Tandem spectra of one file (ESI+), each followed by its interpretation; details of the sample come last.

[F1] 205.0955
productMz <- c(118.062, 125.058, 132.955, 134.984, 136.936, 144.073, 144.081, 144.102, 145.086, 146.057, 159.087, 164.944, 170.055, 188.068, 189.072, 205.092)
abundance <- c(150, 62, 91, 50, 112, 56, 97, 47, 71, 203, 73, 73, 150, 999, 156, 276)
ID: Neutral losses: NH3 to 188.068. Small ions: 145.086 C7H13O3+. Ranked ion formulas (unconfirmed): C9H12F3N2+ (score 0.26, explains 24%). Retention 2.1 min.

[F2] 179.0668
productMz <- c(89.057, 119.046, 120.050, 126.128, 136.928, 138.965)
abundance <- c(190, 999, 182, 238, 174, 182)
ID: Tentative composition C8H12NaO3+. This scan alone may not settle the call. Retention 2.2 min.
Peak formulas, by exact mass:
119.046 C6H8NaO+

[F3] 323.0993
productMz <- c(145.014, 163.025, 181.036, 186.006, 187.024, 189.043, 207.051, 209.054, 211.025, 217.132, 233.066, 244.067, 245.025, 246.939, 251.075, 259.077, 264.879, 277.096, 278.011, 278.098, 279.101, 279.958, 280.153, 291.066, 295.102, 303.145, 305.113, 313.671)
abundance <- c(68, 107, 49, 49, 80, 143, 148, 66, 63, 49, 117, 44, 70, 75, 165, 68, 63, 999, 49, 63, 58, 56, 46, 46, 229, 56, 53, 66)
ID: Tentative composition C16H16N2NaO4+. Retention 2.2 min.
Peak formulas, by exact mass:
163.025 C6H6NNaO3+•
181.036 C9H6N2NaO+
189.043 C11H6N2Na+
209.054 C9H9N2O4+
233.066 C10H12NNaO4+•
277.096 C15H14N2NaO2+

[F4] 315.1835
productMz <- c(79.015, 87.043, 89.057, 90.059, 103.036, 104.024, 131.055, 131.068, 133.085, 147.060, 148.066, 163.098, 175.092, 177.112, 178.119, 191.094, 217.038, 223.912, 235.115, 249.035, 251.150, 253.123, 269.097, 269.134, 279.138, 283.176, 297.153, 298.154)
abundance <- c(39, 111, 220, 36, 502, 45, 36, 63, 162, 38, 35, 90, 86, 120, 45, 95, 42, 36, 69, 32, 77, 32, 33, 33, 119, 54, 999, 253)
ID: Likely magnesium adduct ion: MgC15H31O3S+. Retention 2.4 min.

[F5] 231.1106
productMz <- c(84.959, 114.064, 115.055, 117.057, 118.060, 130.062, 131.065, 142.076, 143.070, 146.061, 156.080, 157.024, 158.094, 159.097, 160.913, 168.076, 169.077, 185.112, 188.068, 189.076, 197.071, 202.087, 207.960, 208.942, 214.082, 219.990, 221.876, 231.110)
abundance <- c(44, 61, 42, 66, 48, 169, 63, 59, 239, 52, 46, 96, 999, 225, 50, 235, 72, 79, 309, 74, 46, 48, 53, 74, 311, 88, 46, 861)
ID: Tentative composition C11H16N2NaO2+. This scan alone may not settle the call. Retention 2.5 min.
Peak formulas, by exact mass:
130.062 C7H9NNa+
143.070 C8H10NNa+•
156.080 C11H10N+
158.094 C9H13NNa+
188.068 C9H11NNaO2+
231.110 C11H16N2NaO2+ (precursor)

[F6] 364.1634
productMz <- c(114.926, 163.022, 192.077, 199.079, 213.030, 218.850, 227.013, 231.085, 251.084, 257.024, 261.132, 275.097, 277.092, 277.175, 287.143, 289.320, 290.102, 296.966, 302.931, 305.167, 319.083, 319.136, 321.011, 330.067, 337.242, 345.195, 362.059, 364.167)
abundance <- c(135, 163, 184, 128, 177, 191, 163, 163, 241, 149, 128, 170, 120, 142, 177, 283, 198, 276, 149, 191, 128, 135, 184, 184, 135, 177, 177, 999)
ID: Tentative composition C21H22N3O3+. This scan alone may not settle the call. Retention 2.5 min.

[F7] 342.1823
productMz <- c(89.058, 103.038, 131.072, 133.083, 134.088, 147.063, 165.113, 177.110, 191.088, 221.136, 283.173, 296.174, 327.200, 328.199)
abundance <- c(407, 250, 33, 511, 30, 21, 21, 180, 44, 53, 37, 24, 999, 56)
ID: Likely magnesium adduct ion: MgC18H28N3S+. Retention 2.6 min.

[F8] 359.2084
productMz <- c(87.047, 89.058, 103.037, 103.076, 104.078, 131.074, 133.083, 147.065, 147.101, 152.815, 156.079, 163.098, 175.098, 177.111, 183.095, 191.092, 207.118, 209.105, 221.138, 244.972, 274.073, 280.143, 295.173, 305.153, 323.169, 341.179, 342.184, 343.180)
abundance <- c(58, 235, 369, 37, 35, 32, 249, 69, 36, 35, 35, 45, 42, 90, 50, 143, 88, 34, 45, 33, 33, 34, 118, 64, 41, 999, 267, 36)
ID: Likely magnesium adduct ion: MgC17H35O4S+. Retention 2.6 min.

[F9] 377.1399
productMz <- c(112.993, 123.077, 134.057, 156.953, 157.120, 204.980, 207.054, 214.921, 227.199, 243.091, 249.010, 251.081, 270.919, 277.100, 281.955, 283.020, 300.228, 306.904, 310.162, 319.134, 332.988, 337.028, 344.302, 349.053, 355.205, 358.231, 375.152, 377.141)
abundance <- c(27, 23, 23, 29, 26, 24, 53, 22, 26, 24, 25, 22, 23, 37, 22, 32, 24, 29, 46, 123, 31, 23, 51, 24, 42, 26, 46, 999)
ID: Tentative composition C14H26NaO10+. This scan alone may not settle the call. Retention 2.6 min.

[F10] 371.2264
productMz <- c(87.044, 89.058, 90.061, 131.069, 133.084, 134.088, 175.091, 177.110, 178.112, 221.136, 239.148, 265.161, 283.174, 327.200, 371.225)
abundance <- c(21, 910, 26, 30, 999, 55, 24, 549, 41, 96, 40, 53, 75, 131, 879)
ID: Ion formula C16H35O9+; adduct and structure open. This scan alone may not settle the call. Much of the strong signal is not assigned to this ion. Retention 2.7 min.

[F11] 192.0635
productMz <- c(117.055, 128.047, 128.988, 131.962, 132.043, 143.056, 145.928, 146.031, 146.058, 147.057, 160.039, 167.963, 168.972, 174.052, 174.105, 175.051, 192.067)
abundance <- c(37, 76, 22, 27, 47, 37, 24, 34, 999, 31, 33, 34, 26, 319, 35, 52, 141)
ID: Neutral losses: H2O to 174.052, CH2O2 to 146.058. Ranked ion formulas (unconfirmed): C8H11NNaO3+ (score 0.12, explains 51%). Retention 2.7 min.

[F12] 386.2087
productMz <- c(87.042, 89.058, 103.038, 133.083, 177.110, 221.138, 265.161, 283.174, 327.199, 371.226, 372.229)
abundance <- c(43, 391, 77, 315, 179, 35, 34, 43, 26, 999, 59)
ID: Likely magnesium adduct ion: MgC13H34N2O9+. This scan alone may not settle the call. Retention 2.7 min.

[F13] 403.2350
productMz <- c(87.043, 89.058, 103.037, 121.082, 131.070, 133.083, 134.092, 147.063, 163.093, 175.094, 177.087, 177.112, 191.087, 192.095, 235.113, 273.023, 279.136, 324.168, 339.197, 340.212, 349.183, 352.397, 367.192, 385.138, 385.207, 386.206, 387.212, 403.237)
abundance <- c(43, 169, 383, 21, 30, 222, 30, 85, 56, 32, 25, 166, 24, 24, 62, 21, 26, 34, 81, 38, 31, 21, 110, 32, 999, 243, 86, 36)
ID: Likely magnesium adduct ion: MgC14H36N4O6Na+. Retention 2.7 min.

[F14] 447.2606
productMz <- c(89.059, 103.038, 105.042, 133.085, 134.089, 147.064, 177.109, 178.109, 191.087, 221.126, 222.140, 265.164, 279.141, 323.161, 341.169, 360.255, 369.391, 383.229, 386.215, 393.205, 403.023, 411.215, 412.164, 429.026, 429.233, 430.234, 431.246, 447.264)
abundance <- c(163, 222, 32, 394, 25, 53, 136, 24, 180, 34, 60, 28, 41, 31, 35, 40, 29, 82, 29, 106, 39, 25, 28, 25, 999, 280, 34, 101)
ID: Small ions: 103.038 C4H7O3+, 89.059 C4H9O2+. Retention 2.8 min.

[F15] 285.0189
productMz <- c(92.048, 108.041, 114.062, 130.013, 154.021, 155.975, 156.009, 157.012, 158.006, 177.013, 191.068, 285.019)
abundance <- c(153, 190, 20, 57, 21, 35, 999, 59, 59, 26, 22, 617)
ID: Likely Sulfachloropyridazine, Nc1ccc(S(=O)(=O)Nc2ccc(Cl)nn2)cc1 (C10H9ClN4O2S, [M+H]+). Class: Benzene and substituted derivatives. Retention 3.0 min.
Ranked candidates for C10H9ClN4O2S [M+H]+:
Sulfachloropyridazine, Nc1ccc(S(=O)(=O)Nc2ccc(Cl)nn2)cc1 (0.88)
Sulfaclozine, Nc1ccc(S(=O)(=O)Nc2cncc(Cl)n2)cc1 (0.04)
other (0.08)

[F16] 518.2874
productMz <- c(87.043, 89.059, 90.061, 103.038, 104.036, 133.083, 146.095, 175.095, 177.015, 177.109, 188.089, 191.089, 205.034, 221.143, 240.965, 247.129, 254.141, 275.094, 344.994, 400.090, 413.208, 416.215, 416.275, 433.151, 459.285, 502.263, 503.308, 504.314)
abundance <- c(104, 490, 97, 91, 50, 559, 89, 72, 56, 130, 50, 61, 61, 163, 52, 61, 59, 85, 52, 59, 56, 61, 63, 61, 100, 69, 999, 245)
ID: Small ions: 103.038 C4H7O3+, 89.059 C4H9O2+. Retention 3.0 min.

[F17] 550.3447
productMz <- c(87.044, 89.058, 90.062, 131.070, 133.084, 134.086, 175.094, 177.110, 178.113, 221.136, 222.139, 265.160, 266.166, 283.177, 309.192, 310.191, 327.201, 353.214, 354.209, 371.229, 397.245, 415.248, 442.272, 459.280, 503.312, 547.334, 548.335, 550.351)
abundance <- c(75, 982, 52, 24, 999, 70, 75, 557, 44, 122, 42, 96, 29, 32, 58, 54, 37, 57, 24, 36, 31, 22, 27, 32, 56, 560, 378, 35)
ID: Tentative composition C23H52NO13+. This scan alone may not settle the call. Much of the strong signal is not assigned to this ion. Retention 3.0 min.

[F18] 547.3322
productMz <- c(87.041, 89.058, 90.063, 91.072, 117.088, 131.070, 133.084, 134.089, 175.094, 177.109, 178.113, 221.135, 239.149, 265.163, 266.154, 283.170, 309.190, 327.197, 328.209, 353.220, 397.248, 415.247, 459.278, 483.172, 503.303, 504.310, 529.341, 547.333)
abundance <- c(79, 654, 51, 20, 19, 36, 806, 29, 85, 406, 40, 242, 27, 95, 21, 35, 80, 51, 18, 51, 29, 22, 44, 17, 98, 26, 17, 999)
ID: Tentative composition C24H51O13+. This scan alone may not settle the call. Much of the strong signal is not assigned to this ion. Retention 3.1 min.

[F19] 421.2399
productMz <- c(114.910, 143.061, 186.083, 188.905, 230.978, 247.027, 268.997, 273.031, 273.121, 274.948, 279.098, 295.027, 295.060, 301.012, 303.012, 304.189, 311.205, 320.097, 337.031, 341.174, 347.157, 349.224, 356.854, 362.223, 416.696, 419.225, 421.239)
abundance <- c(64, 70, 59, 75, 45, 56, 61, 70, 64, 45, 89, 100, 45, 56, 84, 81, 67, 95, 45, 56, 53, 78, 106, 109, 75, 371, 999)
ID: Tentative composition C25H30FN4O+. Retention 3.1 min.

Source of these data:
Species: Homo sapiens
Mass spectrometer: maXis impact HD
Study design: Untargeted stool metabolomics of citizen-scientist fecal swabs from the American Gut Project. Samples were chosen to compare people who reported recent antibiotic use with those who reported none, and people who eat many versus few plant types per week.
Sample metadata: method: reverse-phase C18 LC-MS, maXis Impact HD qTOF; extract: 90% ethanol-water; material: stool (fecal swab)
Project: American Gut Phase 1 - Metabolomics
